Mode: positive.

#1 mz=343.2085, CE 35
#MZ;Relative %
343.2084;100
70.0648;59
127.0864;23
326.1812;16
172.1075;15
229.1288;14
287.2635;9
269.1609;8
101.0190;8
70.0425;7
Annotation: Ion C14H27N6O4+, likely [M+H]+ of C14H26N6O4; structure open. (p = 0.80). tR 10.3 min.
Peaks: 70.0648 = C4H8N+; 127.0864 = C6H11N2O+; 172.1075 = C7H14N3O2+; 229.1288 = C9H17N4O3+; 326.1812 = C14H24N5O4+ loss of NH3; 343.2084 = C14H27N6O4+ precursor

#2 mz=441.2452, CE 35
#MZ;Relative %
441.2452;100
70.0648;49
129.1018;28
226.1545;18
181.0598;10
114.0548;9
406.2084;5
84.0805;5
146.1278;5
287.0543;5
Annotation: Not annotated. tR 10.3 min.

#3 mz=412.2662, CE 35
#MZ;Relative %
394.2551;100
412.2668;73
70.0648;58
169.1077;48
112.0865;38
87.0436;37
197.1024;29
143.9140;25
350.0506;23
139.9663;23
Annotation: Tentative composition C20H39NNaO6+. This scan alone may not settle the call. (p = 0.70). tR 10.4 min.
Peaks: 70.0648 = C4H8N+; 87.0436 = C4H7O2+; 394.2551 = C20H37NNaO5+ loss of H2O; 412.2668 = C20H39NNaO6+ precursor
Ranked candidates for C20H39NO6 [M+Na]+: CCCCCCCCCCCCCC(=O)NC1C(O)OC(CO)C(O)C1O (in silico) (6%); sphingofungin B, CCCCCCC(O)CCCCCCC=CC(O)C(O)C(O)C(N)C(=O)O (6%); none of these (88%)

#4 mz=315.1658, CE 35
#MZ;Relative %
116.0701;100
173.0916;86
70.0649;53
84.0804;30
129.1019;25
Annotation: Ion C13H23N4O5+, likely [M+H]+ of C13H22N4O5; structure open. (p = 0.81). tR 10.3 min.
Peaks: 70.0649 = C4H8N+; 84.0804 = C5H10N+; 116.0701 = C5H10NO2+; 129.1019 = C6H13N2O+; 173.0916 = C7H13N2O3+
Ranked candidates for C13H22N4O5 [M+H]+: CC(C)C(NC(N)=O)C(=O)NCC(=O)N1CCCC1C(=O)O (in silico) (10%); Gln-Ala-Pro, CC(NC(=O)C(N)CCC(N)=O)C(=O)N1CCCC1C(=O)O (6%); none of these (84%)

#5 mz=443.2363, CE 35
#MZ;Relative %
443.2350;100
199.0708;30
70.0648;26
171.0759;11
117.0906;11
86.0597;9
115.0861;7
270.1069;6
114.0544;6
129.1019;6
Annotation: Not annotated. tR 10.3 min.

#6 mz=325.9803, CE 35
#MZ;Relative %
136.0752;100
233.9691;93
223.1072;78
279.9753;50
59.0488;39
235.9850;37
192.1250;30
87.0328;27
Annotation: Reads as inorganic or metal-containing ion. This scan alone may not settle the call. (p = 0.78). tR 10.2 min.

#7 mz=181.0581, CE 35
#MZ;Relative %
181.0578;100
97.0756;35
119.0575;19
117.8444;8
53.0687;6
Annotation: Tentative composition C6H10N2NaO3+. (p = 0.64). tR 10.2 min.
Peaks: 97.0756 = C5H9N2+ loss of CHNaO3; 119.0575 = C5H8N2Na+ loss of CH2O3; 181.0578 = C6H10N2NaO3+ precursor

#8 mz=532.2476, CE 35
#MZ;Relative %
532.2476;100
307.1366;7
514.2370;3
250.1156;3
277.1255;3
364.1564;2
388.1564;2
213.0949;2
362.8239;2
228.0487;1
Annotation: Ion C22H35N7NaO7+, likely [M+Na]+ of C22H35N7O7; structure open. Another ion of the same compound would help confirm this. (p = 0.70). tR 10.4 min.
Peaks: 213.0949 = C6H14N4NaO3+; 250.1156 = C10H17N3NaO3+; 307.1366 = C12H20N4NaO4+; 364.1564 = C11H22N7O7+; 388.1564 = C13H22N7O7+; 514.2370 = C22H33N7NaO6+ loss of H2O; 532.2476 = C22H35N7NaO7+ precursor

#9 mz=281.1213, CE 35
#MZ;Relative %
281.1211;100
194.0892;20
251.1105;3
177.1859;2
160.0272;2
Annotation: Tentative composition C10H18N4NaO4+. (p = 0.52). tR 10.3 min.
Peaks: 194.0892 = C7H13N3NaO2+ loss of C3H5NO2; 251.1105 = C9H16N4NaO3+ loss of CH2O; 281.1211 = C10H18N4NaO4+ precursor
Ranked candidates for C10H18N4O4 [M+Na]+: COCN1C(=O)N(C)C2C1N(C)C(=O)N2CCO (10%); none of these (90%)

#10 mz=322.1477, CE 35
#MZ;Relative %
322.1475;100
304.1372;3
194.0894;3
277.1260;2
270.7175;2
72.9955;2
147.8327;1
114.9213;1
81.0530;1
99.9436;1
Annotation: Tentative composition C12H21N5NaO4+. This scan alone may not settle the call. tR 10.4 min.

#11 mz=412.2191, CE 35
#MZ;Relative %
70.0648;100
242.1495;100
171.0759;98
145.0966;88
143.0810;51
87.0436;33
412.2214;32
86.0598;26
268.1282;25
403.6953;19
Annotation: No annotation. tR 10.2 min.

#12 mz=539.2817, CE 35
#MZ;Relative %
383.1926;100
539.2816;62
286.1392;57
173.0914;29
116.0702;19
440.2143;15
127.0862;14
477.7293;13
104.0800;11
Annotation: Ion C24H39N6O8+, likely [M+H]+ of C24H38N6O8; structure open. (p = 0.87). tR 10.3 min.
Peaks: 116.0702 = C5H10NO2+; 127.0862 = C6H11N2O+; 173.0914 = C7H13N2O3+; 286.1392 = C12H20N3O5+; 383.1926 = C19H29NO7+•; 539.2816 = C24H39N6O8+ precursor
Ranked candidates for C24H38N6O8 [M+H]+: CC(C)C(N)C(=O)NCC(=O)N1CCCC1C(=O)N1CC(O)CC1C(=O)NCC(=O)N1CCCC1C(=O)O (in silico) (19%); none of these (81%)

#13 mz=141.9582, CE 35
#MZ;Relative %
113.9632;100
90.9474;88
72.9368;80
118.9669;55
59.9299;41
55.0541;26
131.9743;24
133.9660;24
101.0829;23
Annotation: Reads as inorganic or metal-containing ion. (p = 0.80). tR 10.3 min.

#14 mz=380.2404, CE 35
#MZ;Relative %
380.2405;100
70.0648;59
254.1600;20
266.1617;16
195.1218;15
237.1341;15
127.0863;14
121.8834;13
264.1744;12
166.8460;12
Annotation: No confident match or formula. tR 10.3 min.

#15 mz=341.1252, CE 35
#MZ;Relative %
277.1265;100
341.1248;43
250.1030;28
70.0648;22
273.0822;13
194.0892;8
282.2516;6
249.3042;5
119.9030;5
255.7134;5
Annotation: Tentative composition C12H22N4NaO4S+. (p = 0.67). tR 10.2 min.
Peaks: 70.0648 = C4H8N+; 194.0892 = C7H13N3NaO2+; 250.1030 = C9H15N4NaO3+•; 277.1265 = C11H18N4NaO3+ loss of CH4OS; 341.1248 = C12H22N4NaO4S+ precursor
Ranked candidates for C12H22N4O4S [M+Na]+: CS(=O)CCC(N)C(=O)N1CCCC1C(=O)NCC(N)=O (in silico) (21%); none of these (79%)

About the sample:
Sample origin: Homo sapiens
Mass spectrometer: Obitrap ID-X Tribrid
Time: 790 days post-mortem
Decomposition stage: Skeletonised
Material: tibial bone
Clinical group: deceased body donor
Method: HILIC, positive ESI, metabolomics
Dataset: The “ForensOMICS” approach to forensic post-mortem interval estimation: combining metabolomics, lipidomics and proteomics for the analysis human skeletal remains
